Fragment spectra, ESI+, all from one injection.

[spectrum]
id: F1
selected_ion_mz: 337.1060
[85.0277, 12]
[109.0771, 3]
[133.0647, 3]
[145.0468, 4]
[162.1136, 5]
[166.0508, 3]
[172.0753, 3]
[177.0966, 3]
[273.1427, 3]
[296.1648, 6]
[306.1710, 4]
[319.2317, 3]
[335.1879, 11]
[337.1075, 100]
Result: Tentative composition C18H18NaO5+. The call may need more than this one scan. tR 3.2 min.

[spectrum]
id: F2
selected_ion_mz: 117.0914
[75.0423, 23]
[87.0446, 8] [C4H7O2+]
[89.0596, 18] [C4H9O2+]
[101.0604, 6] [C5H9O2+]
[117.0912, 100] [C6H13O2+ (precursor)]
Result: Likely formula C6H12O2 ([M+H]+, ion C6H13O2+). Confidence 0.96. tR 3.2 min.
Ranked candidates for C6H12O2 [M+H]+: hexanoate, CCCCCC(=O)O (25%); 2-Methylvaleric Acid, CCCC(C)C(=O)O (21%); Methyl pentanoate, CCCCC(=O)OC (19%); 4-Methylvaleric acid, CC(C)CCC(=O)O (5%); 2-ethylbutyric acid, CCC(CC)C(=O)O (4%); none of these (26%)

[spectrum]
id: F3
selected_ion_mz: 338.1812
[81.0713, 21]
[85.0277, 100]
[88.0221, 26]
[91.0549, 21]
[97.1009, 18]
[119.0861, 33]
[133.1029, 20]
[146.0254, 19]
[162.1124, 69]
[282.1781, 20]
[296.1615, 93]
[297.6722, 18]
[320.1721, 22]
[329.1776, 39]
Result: Tentative composition C14H28NO8+. tR 3.3 min.

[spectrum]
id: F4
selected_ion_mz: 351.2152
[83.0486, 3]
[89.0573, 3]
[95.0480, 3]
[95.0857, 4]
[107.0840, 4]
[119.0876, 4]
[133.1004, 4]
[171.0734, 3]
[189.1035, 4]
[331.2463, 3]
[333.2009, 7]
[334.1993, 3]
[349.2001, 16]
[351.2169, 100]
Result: Tentative composition C18H32NaO5+. This scan alone may not settle the call. tR 3.3 min.

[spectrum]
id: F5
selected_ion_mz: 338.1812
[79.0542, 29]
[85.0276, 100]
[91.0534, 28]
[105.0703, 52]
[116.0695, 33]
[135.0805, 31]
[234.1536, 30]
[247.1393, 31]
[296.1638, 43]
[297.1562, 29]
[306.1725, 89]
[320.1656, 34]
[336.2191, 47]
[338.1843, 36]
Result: By mass alone: 105.0703 C8H9+, 79.0542 C6H7+. No confident formula. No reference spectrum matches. tR 3.3 min.

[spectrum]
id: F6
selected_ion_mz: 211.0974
[77.0389, 4]
[105.0334, 54] [C7H5O+]
[106.0377, 7]
[111.0429, 2]
[137.0980, 3]
[149.0234, 2]
[149.0607, 100] [C9H9O2+]
[150.0638, 10]
[151.1266, 4]
[152.0415, 3]
[168.1581, 2]
[170.0594, 3]
[175.1496, 3]
[195.1378, 2]
Result: [M+H]+ of C11H14O4; best candidate, uncertain: 2-(2-Hydroxyethoxy)ethyl benzoate, O=C(OCCOCCO)c1ccccc1. This scan alone may not settle the call. Confidence 0.60. tR 3.3 min.
Ranked candidates for C11H14O4 [M+H]+: 2-(2-Hydroxyethoxy)ethyl benzoate, O=C(OCCOCCO)c1ccccc1 (60%); none of these (40%)

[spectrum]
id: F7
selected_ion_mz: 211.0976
[77.0386, 5] [C6H5+]
[97.0514, 3]
[105.0339, 63] [C7H5O+]
[106.0321, 9]
[133.1072, 4]
[137.1308, 4]
[149.0277, 3]
[149.0599, 100] [C9H9O2+]
[150.0633, 11]
[168.1508, 3]
[169.1382, 3]
[175.0700, 6]
[182.1138, 4]
[195.1347, 5]
Result: [M+H]+ of C11H14O4; best candidate, uncertain: 2-(2-Hydroxyethoxy)ethyl benzoate, O=C(OCCOCCO)c1ccccc1. This scan alone may not settle the call. Confidence 0.56. tR 3.3 min.
Ranked candidates for C11H14O4 [M+H]+: 2-(2-Hydroxyethoxy)ethyl benzoate, O=C(OCCOCCO)c1ccccc1 (56%); none of these (44%)

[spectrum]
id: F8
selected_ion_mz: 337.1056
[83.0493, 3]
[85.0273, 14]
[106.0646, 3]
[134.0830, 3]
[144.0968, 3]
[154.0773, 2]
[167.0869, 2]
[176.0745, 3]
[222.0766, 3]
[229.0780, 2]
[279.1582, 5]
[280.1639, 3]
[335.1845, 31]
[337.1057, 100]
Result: Tentative composition C18H18NaO5+. This ion alone may not settle the call. tR 3.3 min.

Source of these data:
Source: Homo sapiens
MS platform: maXis
Sample: clinical group: rotavirus vaccine responder; extract: 90% ethanol; material: stool; treatment: antibiotic use: <1 week; cesarean delivery: No
Title: CMI - UVA Fecal Metabolomics Rotavirus Dataset
